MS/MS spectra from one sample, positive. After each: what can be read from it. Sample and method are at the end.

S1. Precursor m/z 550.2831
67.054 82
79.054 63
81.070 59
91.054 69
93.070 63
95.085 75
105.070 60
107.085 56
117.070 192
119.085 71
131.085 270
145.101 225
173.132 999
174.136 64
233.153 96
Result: Likely formula C25H40O12 ([M+NH4]+, ion C25H44NO12+). Retention time: 5.4 min.
Annotated peaks: 67.054: C5H7+; 79.054: C6H7+; 81.070: C6H9+; 91.054: C7H7+; 93.070: C7H9+; 95.085: C7H11+; 105.070: C8H9+; 107.085: C8H11+; 117.070: C9H9+; 119.085: C9H11+; 131.085: C10H11+; 145.101: C11H13+; 173.132: C13H17+; 233.153: C15H21O2+

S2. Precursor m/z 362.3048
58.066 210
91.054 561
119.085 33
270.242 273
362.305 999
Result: Likely C[N+](C)(CCCCCCCCCCCCCC(=O)O)Cc1ccccc1 or a close isomer (C23H40NO2, [M]+). Class: Benzene and substituted derivatives. Retention time: 5.4 min.
Annotated peaks: 58.066: C3H8N+; 91.054: C7H7+; 119.085: C9H11+; 270.242: C16H32NO2+; 362.305: C23H40NO2+ (precursor)
Candidates for C23H40NO2 [M]+, with the chance of each: C[N+](C)(CCCCCCCCCCCCCC(=O)O)Cc1ccccc1 76%; not listed 24%

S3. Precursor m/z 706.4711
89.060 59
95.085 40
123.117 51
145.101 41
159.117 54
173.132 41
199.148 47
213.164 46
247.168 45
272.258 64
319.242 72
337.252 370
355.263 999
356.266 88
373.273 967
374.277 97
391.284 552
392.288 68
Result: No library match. Formula: undetermined. Small ions: 159.117 C12H15+, 123.117 C9H15+, 89.060 C4H9O2+. Retention time: 5.3 min.

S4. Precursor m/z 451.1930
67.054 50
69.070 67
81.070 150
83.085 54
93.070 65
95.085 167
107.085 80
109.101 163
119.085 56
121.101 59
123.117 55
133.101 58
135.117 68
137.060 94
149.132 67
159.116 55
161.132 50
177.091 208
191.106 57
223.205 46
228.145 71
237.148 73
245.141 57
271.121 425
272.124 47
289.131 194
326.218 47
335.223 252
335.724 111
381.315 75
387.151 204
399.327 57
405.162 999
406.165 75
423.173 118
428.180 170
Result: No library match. Formula: undetermined. Small ions: 161.132 C12H17+, 159.116 C12H15+, 149.132 C11H17+, 135.117 C10H15+, 123.117 C9H15+, 119.085 C9H11+, 109.101 C8H13+, 107.085 C8H11+, 95.085 C7H11+, 93.070 C7H9+, 83.085 C6H11+, 81.070 C6H9+, 69.070 C5H9+. Retention time: 5.4 min.

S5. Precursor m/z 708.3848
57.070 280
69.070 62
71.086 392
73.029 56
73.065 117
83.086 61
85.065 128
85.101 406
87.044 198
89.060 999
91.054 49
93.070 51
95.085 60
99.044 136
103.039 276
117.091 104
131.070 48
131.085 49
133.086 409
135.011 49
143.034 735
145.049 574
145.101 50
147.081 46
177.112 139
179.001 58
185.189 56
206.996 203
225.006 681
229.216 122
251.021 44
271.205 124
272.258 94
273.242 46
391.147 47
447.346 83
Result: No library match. Formula: undetermined. Small ions: 117.091 C6H13O2+, 103.039 C4H7O3+, 99.044 C5H7O2+, 95.085 C7H11+, 93.070 C7H9+, 89.060 C4H9O2+, 87.044 C4H7O2+, 85.101 C6H13+, 85.065 C5H9O+, 83.086 C6H11+, 73.065 C4H9O+, 73.029 C3H5O2+, 71.086 C5H11+, 69.070 C5H9+, 57.070 C4H9+. Often a marker: 89.060 (polyethylene glycol unit); isomers are possible. Retention time: 5.4 min.

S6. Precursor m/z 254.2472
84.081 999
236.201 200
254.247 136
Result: Tentative composition C16H32NO+. Retention time: 5.4 min.
Annotated peaks: 84.081: C5H10N+; 254.247: C16H32NO+ (precursor)
Candidates for C16H31NO [M+H]+, with the chance of each: 2-(3,5-dimethylcyclohexyl)-1-piperidin-2-ylpropan-2-ol, CC1CC(C)CC(C(C)(O)CC2CCCCN2)C1 11%; 2-(4-ethylcyclohexyl)-1-piperidin-2-ylpropan-2-ol, CCC1CCC(C(C)(O)CC2CCCCN2)CC1 5%; 2-(3,4-dimethylcyclohexyl)-1-piperidin-2-ylpropan-2-ol, CC1CCC(C(C)(O)CC2CCCCN2)CC1C 4%; 2-(3-ethylcyclohexyl)-1-piperidin-2-ylpropan-2-ol, CCC1CCCC(C(C)(O)CC2CCCCN2)C1 3%; not listed 77%

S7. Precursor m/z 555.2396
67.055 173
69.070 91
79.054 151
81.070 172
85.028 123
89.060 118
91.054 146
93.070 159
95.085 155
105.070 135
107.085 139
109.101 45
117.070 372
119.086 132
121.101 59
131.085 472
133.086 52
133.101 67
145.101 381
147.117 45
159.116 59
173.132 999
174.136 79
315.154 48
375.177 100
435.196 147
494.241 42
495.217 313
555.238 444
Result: Likely formula C25H40O12 ([M+Na]+, ion C25H40NaO12+). Another ion of the same compound would help confirm this. Retention time: 5.4 min.
Annotated peaks: 67.055: C5H7+; 69.070: C5H9+; 79.054: C6H7+; 81.070: C6H9+; 85.028: C4H5O2+; 89.060: C4H9O2+; 91.054: C7H7+; 93.070: C7H9+; 95.085: C7H11+; 105.070: C8H9+; 107.085: C8H11+; 109.101: C8H13+; 117.070: C9H9+; 119.086: C9H11+; 131.085: C10H11+; 145.101: C11H13+; 147.117: C11H15+; 159.116: C12H15+; 173.132: C13H17+; 375.177: C19H28NaO6+; 435.196: C21H32NaO8+; 495.217: C23H36NaO10+; 555.238: C25H40NaO12+ (precursor)

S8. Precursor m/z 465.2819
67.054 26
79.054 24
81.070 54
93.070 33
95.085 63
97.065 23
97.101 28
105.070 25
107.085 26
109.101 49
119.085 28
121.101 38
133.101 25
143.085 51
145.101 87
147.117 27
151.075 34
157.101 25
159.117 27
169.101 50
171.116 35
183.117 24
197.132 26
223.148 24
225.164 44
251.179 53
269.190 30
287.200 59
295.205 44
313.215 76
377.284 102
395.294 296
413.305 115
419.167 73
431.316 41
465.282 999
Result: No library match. Formula: undetermined. Small ions: 171.116 C13H15+, 169.101 C13H13+, 159.117 C12H15+, 157.101 C12H13+, 147.117 C11H15+, 145.101 C11H13+, 143.085 C11H11+, 119.085 C9H11+, 109.101 C8H13+, 107.085 C8H11+, 105.070 C8H9+, 97.101 C7H13+, 97.065 C6H9O+, 95.085 C7H11+, 93.070 C7H9+, 81.070 C6H9+, 79.054 C6H7+, 67.054 C5H7+. Retention time: 5.4 min.

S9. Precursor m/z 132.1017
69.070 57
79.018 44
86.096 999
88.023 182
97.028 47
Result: Tentatively Leucine, CC(C)CC(N)C(=O)O or a related isomer (C6H13NO2, [M+H]+). Retention time: 5.4 min.
Annotated peaks: 69.070: C5H9+; 86.096: C5H12N+
Candidates for C6H13NO2 [M+H]+, with the chance of each: Leucine, CC(C)CC(N)C(=O)O 50%; Isoleucine, CCC(C)C(N)C(=O)O 8%; Norleucine, CCCCC(N)C(=O)O 3%; not listed 39%

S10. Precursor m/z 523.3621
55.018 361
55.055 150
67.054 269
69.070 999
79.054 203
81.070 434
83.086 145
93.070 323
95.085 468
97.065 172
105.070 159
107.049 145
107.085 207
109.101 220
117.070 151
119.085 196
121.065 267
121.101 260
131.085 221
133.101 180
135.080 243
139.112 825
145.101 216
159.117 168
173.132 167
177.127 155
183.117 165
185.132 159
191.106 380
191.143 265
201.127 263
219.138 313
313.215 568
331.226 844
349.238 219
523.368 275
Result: Tentative composition C30H51O7+. Retention time: 5.4 min.
Annotated peaks: 55.018: C3H3O+; 55.055: C4H7+; 67.054: C5H7+; 69.070: C5H9+; 79.054: C6H7+; 81.070: C6H9+; 83.086: C6H11+; 93.070: C7H9+; 95.085: C7H11+; 97.065: C6H9O+; 105.070: C8H9+; 107.049: C7H7O+; 107.085: C8H11+; 109.101: C8H13+; 117.070: C9H9+; 119.085: C9H11+; 121.065: C8H9O+; 131.085: C10H11+; 135.080: C9H11O+; 139.112: C9H15O+; 145.101: C11H13+; 159.117: C12H15+; 173.132: C13H17+; 177.127: C12H17O+; 183.117: C14H15+; 185.132: C14H17+; 191.106: C12H15O2+; 191.143: C13H19O+; 201.127: C14H17O+; 219.138: C14H19O2+; 331.226: C21H31O3+; 349.238: C21H33O4+; 523.368: C30H51O7+ (precursor)

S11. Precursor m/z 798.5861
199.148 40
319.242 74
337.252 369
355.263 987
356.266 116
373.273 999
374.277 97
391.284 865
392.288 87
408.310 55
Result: Tentative composition C48H80NO8+. Another ion of the same compound would help confirm this. Retention time: 5.3 min.
Annotated peaks: 199.148: C15H19+; 319.242: C24H31+; 337.252: C24H33O+; 355.263: C24H35O2+; 373.273: C24H37O3+; 391.284: C24H39O4+; 408.310: C24H42NO4+

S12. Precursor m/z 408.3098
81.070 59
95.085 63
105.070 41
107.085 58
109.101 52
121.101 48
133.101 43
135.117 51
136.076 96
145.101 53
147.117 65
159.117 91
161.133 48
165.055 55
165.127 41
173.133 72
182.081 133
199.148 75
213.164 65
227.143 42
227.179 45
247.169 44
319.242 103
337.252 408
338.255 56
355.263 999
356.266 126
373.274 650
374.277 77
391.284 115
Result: Tentatively 7alpha-hydroxy-3-oxo-5beta-cholan-24-oate, CC(CCC(=O)O)C1CCC2C3C(O)CC4CC(=O)CCC4(C)C3CCC12C or a related isomer (C24H38O4, [M+NH4]+). Retention time: 5.3 min.
Annotated peaks: 81.070: C6H9+; 95.085: C7H11+; 105.070: C8H9+; 107.085: C8H11+; 109.101: C8H13+; 135.117: C10H15+; 145.101: C11H13+; 147.117: C11H15+; 159.117: C12H15+; 161.133: C12H17+; 165.055: C9H9O3+; 165.127: C11H17O+; 173.133: C13H17+; 182.081: C9H12NO3+; 199.148: C15H19+; 213.164: C16H21+; 247.169: C16H23O2+; 319.242: C24H31+; 337.252: C24H33O+; 355.263: C24H35O2+; 373.274: C24H37O3+; 391.284: C24H39O4+
Candidates for C24H38O4 [M+NH4]+, with the chance of each: Apocholic acid, CC(CCC(=O)O)C1CCC2=C3CCC4CC(O)CCC4(C)C3CC(O)C21C 30%; 7alpha-hydroxy-3-oxo-5beta-cholan-24-oate, CC(CCC(=O)O)C1CCC2C3C(O)CC4CC(=O)CCC4(C)C3CCC12C 12%; not listed 58%

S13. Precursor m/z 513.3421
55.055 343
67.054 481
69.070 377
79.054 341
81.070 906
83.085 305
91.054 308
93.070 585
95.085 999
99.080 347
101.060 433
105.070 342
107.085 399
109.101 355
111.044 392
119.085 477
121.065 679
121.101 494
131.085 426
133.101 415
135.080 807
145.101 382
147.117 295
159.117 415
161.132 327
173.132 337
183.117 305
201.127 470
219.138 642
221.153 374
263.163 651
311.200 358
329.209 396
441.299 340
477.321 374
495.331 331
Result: Tentative composition C28H49O8+. A better scan would help confirm this. Retention time: 5.3 min.
Annotated peaks: 55.055: C4H7+; 67.054: C5H7+; 69.070: C5H9+; 79.054: C6H7+; 81.070: C6H9+; 83.085: C6H11+; 91.054: C7H7+; 93.070: C7H9+; 95.085: C7H11+; 99.080: C6H11O+; 101.060: C5H9O2+; 105.070: C8H9+; 107.085: C8H11+; 109.101: C8H13+; 111.044: C6H7O2+; 119.085: C9H11+; 121.065: C8H9O+; 131.085: C10H11+; 135.080: C9H11O+; 145.101: C11H13+; 147.117: C11H15+; 159.117: C12H15+; 161.132: C12H17+; 173.132: C13H17+; 183.117: C14H15+; 201.127: C14H17O+; 219.138: C14H19O2+; 221.153: C14H21O2+; 263.163: C16H23O3+; 441.299: C28H41O4+; 477.321: C28H45O6+; 495.331: C28H47O7+

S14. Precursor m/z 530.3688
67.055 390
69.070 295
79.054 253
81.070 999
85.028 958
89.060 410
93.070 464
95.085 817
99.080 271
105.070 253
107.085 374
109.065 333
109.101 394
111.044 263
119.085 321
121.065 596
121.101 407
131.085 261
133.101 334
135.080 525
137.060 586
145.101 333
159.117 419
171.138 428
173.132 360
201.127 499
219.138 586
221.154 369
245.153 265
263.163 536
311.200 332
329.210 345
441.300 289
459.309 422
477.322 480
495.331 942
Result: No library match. Candidate ion formulas, none certain: C28H52NO8+ 0.55. If C28H52NO8+: peaks explained: 495.331 C28H47O7+, 477.322 C28H45O6+, 459.309 C28H43O5+, 441.300 C28H41O4+, 263.163 C16H23O3+, 245.153 C16H21O2+, 221.154 C14H21O2+, 219.138 C14H19O2+, 201.127 C14H17O+, 173.132 C13H17+, 171.138 C10H19O2+, 159.117 C12H15+, 145.101 C11H13+, 137.060 C8H9O2+, 135.080 C9H11O+, 131.085 C10H11+, 121.065 C8H9O+, 119.085 C9H11+, 111.044 C6H7O2+, 109.101 C8H13+, 109.065 C7H9O+, 107.085 C8H11+, 105.070 C8H9+, 99.080 C6H11O+, 95.085 C7H11+, 93.070 C7H9+, 85.028 C4H5O2+, 81.070 C6H9+, 79.054 C6H7+, 69.070 C5H9+, 67.055 C5H7+. Mass differences fit H2O + NH3 to 495.331. Retention time: 5.4 min.

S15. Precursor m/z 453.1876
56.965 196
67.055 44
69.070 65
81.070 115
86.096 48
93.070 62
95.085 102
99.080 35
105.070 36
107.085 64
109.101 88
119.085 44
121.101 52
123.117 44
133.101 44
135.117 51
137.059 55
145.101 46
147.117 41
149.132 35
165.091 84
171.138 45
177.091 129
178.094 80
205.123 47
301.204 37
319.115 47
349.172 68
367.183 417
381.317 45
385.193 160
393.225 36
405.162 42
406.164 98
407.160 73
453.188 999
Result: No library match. Formula: undetermined. Small ions: 149.132 C11H17+, 147.117 C11H15+, 145.101 C11H13+, 135.117 C10H15+, 123.117 C9H15+, 119.085 C9H11+, 109.101 C8H13+, 107.085 C8H11+, 105.070 C8H9+, 95.085 C7H11+, 93.070 C7H9+, 86.096 C5H12N+, 81.070 C6H9+, 69.070 C5H9+, 67.055 C5H7+. Retention time: 5.4 min.

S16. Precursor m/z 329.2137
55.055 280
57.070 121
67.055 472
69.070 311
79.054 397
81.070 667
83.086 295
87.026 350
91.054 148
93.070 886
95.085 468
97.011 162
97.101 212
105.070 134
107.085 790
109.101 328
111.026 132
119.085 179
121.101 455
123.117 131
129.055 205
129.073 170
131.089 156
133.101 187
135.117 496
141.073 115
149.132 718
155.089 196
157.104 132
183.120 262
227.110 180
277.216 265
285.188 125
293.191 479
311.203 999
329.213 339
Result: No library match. Candidate ion formulas, none certain: C18H33O3S+ 0.67. If C18H33O3S+: main product ions: 311.203 C18H31O2S+, 285.188 C16H29O2S+, 277.216 C18H29O2+, 227.110 C12H19O2S+, 183.120 C11H19S+, 157.104 C9H17S+, 155.089 C9H15S+, 149.132 C11H17+, 141.073 C8H13S+, 135.117 C10H15+, 131.089 C7H15S+, 129.073 C7H13S+, 129.055 C6H9O3+, 123.117 C9H15+, 119.085 C9H11+, 111.026 C6H7S+, 109.101 C8H13+, 107.085 C8H11+, 105.070 C8H9+, 97.101 C7H13+, 97.011 C5H5S+, 95.085 C7H11+, 93.070 C7H9+, 91.054 C7H7+, 87.026 C4H7S+, 83.086 C6H11+, 81.070 C6H9+, 79.054 C6H7+, 69.070 C5H9+, 67.055 C5H7+, 57.070 C4H9+, 55.055 C4H7+. Mass differences fit H2O to 311.203. Retention time: 5.4 min.

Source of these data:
Organism: Homo sapiens
MS platform: Q Exactive
Study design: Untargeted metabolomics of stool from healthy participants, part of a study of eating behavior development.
Clinical group: healthy
Method: C18 RP-UHPLC, Q Exactive, positive mode
Extract: ethanol-water (9:1)
Material: stool
Project: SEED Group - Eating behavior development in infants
